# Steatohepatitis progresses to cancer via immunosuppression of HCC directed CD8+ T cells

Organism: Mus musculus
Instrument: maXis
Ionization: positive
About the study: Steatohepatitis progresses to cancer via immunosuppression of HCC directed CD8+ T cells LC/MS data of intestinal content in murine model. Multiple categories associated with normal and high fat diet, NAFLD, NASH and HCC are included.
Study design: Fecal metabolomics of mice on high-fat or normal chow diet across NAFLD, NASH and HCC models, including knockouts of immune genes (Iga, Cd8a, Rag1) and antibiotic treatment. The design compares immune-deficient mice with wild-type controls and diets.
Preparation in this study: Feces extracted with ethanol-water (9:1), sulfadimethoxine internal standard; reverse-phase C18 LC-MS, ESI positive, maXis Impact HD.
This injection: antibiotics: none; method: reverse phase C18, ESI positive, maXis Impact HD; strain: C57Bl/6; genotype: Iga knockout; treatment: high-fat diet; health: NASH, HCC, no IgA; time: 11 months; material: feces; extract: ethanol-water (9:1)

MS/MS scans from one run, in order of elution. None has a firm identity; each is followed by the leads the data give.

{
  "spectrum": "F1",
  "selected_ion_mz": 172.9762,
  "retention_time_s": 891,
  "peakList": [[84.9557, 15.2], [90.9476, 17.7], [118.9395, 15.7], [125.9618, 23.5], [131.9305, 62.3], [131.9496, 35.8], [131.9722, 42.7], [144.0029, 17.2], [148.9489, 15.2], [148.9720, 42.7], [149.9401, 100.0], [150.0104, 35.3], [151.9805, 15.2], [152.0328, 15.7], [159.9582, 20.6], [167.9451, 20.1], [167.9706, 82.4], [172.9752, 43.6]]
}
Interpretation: Likely inorganic or metal-containing ion.

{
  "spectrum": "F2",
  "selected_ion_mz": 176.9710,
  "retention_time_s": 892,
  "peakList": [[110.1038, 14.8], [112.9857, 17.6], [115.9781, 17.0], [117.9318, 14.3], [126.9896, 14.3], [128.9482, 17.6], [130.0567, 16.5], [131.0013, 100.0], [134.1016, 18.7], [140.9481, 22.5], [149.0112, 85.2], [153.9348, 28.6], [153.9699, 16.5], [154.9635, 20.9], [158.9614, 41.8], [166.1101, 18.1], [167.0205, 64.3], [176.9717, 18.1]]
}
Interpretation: CH7O6P2+; most likely CH6O6P2 as [M+H]+. No structure assigned. Some main peaks are unassigned, so the spectrum may be mixed.

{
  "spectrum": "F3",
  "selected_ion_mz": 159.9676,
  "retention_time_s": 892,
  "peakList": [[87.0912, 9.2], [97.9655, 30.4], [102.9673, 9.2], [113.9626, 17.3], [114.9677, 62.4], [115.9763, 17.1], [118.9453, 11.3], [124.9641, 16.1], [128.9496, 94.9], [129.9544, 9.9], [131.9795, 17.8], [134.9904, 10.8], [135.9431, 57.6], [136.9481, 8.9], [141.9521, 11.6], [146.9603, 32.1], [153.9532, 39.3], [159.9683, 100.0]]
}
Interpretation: Losses from the precursor: CO2 to 115.9763, CH2O2 to 113.9626.

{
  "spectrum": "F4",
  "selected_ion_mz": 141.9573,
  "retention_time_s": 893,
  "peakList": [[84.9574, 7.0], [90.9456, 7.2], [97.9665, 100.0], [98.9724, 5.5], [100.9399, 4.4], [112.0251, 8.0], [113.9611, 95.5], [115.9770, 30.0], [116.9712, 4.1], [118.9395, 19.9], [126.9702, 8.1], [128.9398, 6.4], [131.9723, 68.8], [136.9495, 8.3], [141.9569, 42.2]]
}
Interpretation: Likely inorganic or metal-containing ion.

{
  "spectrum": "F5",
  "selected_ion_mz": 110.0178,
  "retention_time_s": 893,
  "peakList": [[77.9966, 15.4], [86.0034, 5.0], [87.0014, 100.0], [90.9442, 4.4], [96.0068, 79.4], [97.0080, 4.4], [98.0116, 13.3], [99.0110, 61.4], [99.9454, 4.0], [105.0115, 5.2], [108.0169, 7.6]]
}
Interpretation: Probably not a sample metabolite as such: magnesium adduct ion, MgC2H7O2Na+.

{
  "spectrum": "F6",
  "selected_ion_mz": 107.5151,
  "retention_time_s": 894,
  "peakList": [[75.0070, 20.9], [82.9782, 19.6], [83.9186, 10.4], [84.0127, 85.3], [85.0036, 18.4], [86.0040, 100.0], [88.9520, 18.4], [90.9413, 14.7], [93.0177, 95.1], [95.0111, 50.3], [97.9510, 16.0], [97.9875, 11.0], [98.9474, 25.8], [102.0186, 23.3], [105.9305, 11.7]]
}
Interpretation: Unassigned.

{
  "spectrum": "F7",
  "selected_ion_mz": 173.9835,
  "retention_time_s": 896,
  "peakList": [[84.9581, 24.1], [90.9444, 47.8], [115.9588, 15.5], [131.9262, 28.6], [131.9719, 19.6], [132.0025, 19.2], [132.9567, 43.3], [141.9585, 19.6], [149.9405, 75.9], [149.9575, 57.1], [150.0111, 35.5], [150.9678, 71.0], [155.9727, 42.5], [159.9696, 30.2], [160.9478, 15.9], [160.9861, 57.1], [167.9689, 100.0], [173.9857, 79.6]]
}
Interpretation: Likely inorganic or metal-containing ion.

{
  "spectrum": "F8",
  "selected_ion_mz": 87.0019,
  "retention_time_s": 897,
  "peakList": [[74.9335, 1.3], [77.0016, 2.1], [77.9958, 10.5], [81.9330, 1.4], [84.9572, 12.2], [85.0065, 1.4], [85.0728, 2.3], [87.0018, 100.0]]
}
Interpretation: Likely inorganic or metal-containing ion. This scan alone may not settle the call.
